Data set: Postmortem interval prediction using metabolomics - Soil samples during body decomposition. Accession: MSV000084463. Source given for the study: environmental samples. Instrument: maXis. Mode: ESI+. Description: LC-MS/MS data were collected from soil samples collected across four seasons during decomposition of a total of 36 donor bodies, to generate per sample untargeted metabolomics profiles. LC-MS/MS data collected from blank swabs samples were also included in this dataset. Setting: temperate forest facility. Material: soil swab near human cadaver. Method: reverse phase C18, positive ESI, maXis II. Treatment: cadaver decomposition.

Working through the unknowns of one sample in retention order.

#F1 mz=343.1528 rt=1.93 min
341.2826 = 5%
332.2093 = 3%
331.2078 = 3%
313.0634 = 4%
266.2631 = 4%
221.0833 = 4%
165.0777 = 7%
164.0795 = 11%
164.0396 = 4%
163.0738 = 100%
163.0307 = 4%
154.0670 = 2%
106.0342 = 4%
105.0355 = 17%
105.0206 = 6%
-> Tentatively Di(propylene glycol) dibenzoate, CC(COCC(C)OC(=O)c1ccccc1)OC(=O)c1ccccc1 (C20H22O5, [M+H]+). Likely class: Benzene and substituted derivatives. A better scan would help confirm this. (p = 0.54).
Peak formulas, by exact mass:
- m/z 163.0738 C10H11O2+ (C10H12O3 lost)
- m/z 221.0833 C12H13O4+ (C8H10O lost)
Candidates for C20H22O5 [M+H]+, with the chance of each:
- Di(propylene glycol) dibenzoate, CC(COCC(C)OC(=O)c1ccccc1)OC(=O)c1ccccc1 0.54
- 2-(2-benzoyloxypropoxy)propyl benzoate, CC(COC(=O)c1ccccc1)OCC(C)OC(=O)c1ccccc1 0.18
- 3-(3-benzoyloxypropoxy)propyl benzoate, O=C(OCCCOCCCOC(=O)c1ccccc1)c1ccccc1 0.06
- 2-(1-benzoyloxypropan-2-yloxy)propyl benzoate, CC(COC(=O)c1ccccc1)OC(C)COC(=O)c1ccccc1 0.06
- other 0.16

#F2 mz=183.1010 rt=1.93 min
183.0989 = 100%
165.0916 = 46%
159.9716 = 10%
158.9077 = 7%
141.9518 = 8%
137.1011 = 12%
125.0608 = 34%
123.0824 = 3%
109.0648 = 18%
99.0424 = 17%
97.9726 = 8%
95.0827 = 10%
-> Mass differences fit H2O to 165.0916. Formula candidates: C10H15O3+ 0.91. If right, neutral C10H14O3, [M+H]+. Under C10H15O3+: peaks explained: 165.0916 C10H13O2+, 125.0608 C7H9O2+, 109.0648 C7H9O+, 99.0424 C5H7O2+. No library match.

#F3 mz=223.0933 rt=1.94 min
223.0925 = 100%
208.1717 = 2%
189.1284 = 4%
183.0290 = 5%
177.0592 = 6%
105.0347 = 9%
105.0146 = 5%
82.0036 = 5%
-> Best ion formula, uncertain: C10H16NaO4+. A better scan would help confirm this.

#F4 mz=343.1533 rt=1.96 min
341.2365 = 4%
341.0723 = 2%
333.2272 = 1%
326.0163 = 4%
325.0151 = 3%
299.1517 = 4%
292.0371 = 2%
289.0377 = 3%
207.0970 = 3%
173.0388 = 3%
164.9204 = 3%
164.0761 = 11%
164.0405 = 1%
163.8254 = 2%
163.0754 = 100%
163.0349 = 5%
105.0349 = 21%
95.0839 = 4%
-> Likely Di(propylene glycol) dibenzoate, CC(COCC(C)OC(=O)c1ccccc1)OC(=O)c1ccccc1 or a close isomer (C20H22O5, [M+H]+). Likely class: Benzene and substituted derivatives. A better scan would help confirm this. (p = 0.79).
Peak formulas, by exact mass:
- m/z 105.0349 C7H5O+
- m/z 163.0754 C10H11O2+ (C10H12O3 lost)
Candidates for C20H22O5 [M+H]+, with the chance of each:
- Di(propylene glycol) dibenzoate, CC(COCC(C)OC(=O)c1ccccc1)OC(=O)c1ccccc1 0.39
- 2-(2-benzoyloxypropoxy)propyl benzoate, CC(COC(=O)c1ccccc1)OCC(C)OC(=O)c1ccccc1 0.09
- 3-(3-benzoyloxypropoxy)propyl benzoate, O=C(OCCCOCCCOC(=O)c1ccccc1)c1ccccc1 0.08
- 2-(1-benzoyloxypropan-2-yloxy)propyl benzoate, CC(COC(=O)c1ccccc1)OC(C)COC(=O)c1ccccc1 0.07
- other 0.37

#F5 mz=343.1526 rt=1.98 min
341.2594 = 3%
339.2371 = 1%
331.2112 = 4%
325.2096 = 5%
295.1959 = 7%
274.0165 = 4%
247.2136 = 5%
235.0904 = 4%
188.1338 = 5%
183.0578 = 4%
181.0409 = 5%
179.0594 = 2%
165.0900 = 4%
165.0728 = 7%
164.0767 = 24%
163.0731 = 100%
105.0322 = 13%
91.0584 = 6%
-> Best ion formula, uncertain: C20H23O5+. A better scan would help confirm this. Much of the strong signal is not assigned to this ion.

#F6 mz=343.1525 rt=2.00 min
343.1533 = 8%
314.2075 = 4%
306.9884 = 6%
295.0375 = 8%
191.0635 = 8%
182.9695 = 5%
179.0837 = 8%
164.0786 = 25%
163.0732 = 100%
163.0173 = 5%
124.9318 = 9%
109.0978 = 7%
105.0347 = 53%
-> The ion is C20H23O5+. A better scan would help confirm this. Much of the strong signal is not assigned to this ion.

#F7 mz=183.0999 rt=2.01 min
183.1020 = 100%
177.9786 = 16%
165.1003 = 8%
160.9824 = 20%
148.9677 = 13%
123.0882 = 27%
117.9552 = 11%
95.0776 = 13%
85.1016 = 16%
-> Best ion formula, uncertain: C10H15O3+. A better scan would help confirm this.

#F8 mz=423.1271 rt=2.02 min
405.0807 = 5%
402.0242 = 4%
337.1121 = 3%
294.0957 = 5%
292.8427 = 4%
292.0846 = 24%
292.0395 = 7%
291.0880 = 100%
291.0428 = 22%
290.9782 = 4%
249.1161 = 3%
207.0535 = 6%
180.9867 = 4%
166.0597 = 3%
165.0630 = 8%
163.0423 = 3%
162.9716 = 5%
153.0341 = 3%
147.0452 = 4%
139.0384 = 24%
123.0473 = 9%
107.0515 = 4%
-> Tentatively Oc1ccc(C2Oc3cc(OC4OCC(O)C(O)C4O)cc(O)c3CC2O)cc1O or a related isomer (C20H22O10, [M+H]+). Likely class: Flavonoids. (p = 0.58).
Peak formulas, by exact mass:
- m/z 139.0384 C7H7O3+
- m/z 291.0880 C15H15O6+ (C5H8O4 lost)
Candidates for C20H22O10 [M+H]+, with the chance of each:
- Oc1ccc(C2Oc3cc(OC4OCC(O)C(O)C4O)cc(O)c3CC2O)cc1O 0.31
- OCC1OC(Oc2cc(O)c3c(c2)OC(c2ccc(O)c(O)c2)C(O)C3)C(O)C1O 0.07
- Oc1cc(O)c2c(c1)OC(c1ccc(O)c(O)c1)C(OC1OCC(O)C(O)C1O)C2 0.04
- other 0.58

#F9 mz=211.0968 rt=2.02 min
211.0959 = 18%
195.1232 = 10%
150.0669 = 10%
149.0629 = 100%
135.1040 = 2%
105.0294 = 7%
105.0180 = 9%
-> The ion is C11H15O4+. A better scan would help confirm this. Much of the strong signal is not assigned to this ion.

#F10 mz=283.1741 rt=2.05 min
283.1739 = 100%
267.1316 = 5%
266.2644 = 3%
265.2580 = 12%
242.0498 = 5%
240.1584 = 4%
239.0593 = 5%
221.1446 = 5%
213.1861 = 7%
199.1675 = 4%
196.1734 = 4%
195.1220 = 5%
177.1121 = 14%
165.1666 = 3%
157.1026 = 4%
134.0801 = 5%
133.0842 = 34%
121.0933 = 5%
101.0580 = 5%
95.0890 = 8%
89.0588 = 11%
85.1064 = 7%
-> Tentatively Hexaethylene glycol, OCCOCCOCCOCCOCCOCCO (C12H26O7, [M+H]+).

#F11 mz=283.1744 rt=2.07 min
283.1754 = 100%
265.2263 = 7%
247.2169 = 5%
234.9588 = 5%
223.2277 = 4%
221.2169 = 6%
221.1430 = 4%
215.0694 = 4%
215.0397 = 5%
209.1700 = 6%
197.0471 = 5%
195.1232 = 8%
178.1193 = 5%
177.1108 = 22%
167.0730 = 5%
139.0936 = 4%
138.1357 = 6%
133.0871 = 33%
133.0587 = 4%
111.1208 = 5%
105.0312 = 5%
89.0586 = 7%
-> Tentatively Hexaethylene glycol, OCCOCCOCCOCCOCCOCCO (C12H26O7, [M+H]+).

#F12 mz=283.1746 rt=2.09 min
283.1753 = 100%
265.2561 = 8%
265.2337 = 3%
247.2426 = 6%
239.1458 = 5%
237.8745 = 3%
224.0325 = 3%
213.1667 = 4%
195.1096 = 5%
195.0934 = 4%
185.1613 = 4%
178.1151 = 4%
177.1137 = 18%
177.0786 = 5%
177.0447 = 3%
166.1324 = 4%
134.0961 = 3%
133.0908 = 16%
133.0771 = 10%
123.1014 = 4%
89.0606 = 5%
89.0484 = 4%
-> Best ion formula, uncertain: C12H27O7+. A better scan would help confirm this.

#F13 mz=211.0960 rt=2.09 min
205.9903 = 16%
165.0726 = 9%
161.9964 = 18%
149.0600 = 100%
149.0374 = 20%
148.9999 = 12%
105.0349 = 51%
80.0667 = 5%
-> Tentatively 2-(2-Hydroxyethoxy)ethyl benzoate, O=C(OCCOCCO)c1ccccc1 (C11H14O4, [M+H]+). (p = 0.57).
Peak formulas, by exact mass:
- m/z 105.0349 C7H5O+ (C4H10O3 lost)
- m/z 149.0600 C9H9O2+ (C2H6O2 lost)
Candidates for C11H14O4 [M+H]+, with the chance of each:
- 2-(2-Hydroxyethoxy)ethyl benzoate, O=C(OCCOCCO)c1ccccc1 0.57
- other 0.43

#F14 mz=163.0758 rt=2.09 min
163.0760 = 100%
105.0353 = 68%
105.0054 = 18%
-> The ion is C10H11O2+. A better scan would help confirm this. (p = 0.98).
Peak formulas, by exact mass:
- m/z 105.0353 C7H5O+ (C3H6O lost)
- m/z 163.0760 C10H11O2+ precursor
Candidates, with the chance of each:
- Benzoylacetone, CC(=O)CC(=O)c1ccccc1 as [M+H]+ 0.27
- Allyl benzoate, C=CCOC(=O)c1ccccc1 as [M+H]+ 0.18
- 3-hydroxypropyl benzoate, O=C(OCCCO)c1ccccc1 as [M+H-H2O]+ 0.05
- other 0.50

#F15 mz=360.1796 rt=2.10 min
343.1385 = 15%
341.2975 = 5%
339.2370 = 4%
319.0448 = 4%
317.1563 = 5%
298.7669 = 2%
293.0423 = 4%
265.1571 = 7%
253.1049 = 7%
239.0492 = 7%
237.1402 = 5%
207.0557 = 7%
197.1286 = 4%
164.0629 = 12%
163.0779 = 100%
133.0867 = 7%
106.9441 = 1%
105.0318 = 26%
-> The ion is C20H26NO5+. A better scan would help confirm this. Much of the strong signal is not assigned to this ion.

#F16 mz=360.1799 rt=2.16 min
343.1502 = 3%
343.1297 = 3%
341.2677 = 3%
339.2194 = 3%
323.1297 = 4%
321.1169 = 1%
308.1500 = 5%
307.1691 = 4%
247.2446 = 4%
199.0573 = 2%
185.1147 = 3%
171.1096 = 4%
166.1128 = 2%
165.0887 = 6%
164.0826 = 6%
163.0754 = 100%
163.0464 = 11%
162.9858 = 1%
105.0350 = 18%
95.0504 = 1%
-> Tentatively Di(propylene glycol) dibenzoate, CC(COCC(C)OC(=O)c1ccccc1)OC(=O)c1ccccc1 (C20H22O5, [M+NH4]+). Likely class: Benzene and substituted derivatives. (p = 0.60).
Peak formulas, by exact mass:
- m/z 105.0350 C7H5O+
- m/z 163.0754 C10H11O2+ (C10H15NO3 lost)
- m/z 308.1500 C16H22NO5+ (C4H4 lost)
Candidates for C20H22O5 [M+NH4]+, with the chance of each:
- Di(propylene glycol) dibenzoate, CC(COCC(C)OC(=O)c1ccccc1)OC(=O)c1ccccc1 0.60
- 2-(2-benzoyloxypropoxy)propyl benzoate, CC(COC(=O)c1ccccc1)OCC(C)OC(=O)c1ccccc1 0.14
- 2-(1-benzoyloxypropan-2-yloxy)propyl benzoate, CC(COC(=O)c1ccccc1)OC(C)COC(=O)c1ccccc1 0.06
- 3-(3-benzoyloxypropoxy)propyl benzoate, O=C(OCCCOCCCOC(=O)c1ccccc1)c1ccccc1 0.04
- other 0.16

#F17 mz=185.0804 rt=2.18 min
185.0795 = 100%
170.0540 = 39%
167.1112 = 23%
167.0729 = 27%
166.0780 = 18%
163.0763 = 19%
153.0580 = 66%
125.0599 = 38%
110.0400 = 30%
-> Likely formula C9H12O4 ([M+H]+, ion C9H13O4+).

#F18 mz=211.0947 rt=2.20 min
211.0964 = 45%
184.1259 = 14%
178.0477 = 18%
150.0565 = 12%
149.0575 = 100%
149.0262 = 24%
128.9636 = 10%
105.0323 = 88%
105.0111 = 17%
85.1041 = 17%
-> Best ion formula, uncertain: C11H15O4+. Much of the strong signal is not assigned to this ion.

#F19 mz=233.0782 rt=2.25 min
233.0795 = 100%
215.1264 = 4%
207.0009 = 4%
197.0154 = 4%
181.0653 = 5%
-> Best ion formula, uncertain: C11H14NaO4+. This ion alone may not settle the call.

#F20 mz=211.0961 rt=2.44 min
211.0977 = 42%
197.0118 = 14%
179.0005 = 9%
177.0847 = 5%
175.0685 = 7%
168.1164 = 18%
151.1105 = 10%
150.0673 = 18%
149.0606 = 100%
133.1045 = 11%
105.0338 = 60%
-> Likely 2-(2-Hydroxyethoxy)ethyl benzoate, O=C(OCCOCCO)c1ccccc1 (C11H14O4, [M+H]+). (p = 0.73).
Peak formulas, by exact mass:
- m/z 105.0338 C7H5O+ benzoyl
- m/z 149.0606 C9H9O2+ (piece *CCOC(=O)c1ccccc1)
- m/z 211.0977 C11H15O4+ precursor
Candidates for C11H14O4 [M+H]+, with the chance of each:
- 2-(2-Hydroxyethoxy)ethyl benzoate, O=C(OCCOCCO)c1ccccc1 0.73
- other 0.27

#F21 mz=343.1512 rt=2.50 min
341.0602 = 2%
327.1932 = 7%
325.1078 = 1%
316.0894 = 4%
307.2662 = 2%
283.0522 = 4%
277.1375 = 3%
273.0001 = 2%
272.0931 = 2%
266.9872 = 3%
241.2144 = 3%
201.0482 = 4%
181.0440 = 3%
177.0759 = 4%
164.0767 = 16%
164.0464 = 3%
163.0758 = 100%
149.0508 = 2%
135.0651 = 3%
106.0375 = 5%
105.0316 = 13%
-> Tentatively Di(propylene glycol) dibenzoate, CC(COCC(C)OC(=O)c1ccccc1)OC(=O)c1ccccc1 (C20H22O5, [M+H]+). A better scan would help confirm this. (p = 0.57).
Peak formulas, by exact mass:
- m/z 105.0316 C7H5O+
- m/z 163.0758 C10H11O2+ (C10H12O3 lost)
Candidates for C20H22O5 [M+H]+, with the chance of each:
- Di(propylene glycol) dibenzoate, CC(COCC(C)OC(=O)c1ccccc1)OC(=O)c1ccccc1 0.57
- 2-(2-benzoyloxypropoxy)propyl benzoate, CC(COC(=O)c1ccccc1)OCC(C)OC(=O)c1ccccc1 0.06
- 3-(3-benzoyloxypropoxy)propyl benzoate, O=C(OCCCOCCCOC(=O)c1ccccc1)c1ccccc1 0.06
- other 0.31

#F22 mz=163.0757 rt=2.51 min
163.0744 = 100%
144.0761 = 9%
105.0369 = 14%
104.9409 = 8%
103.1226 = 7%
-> The ion is C10H11O2+. A better scan would help confirm this.
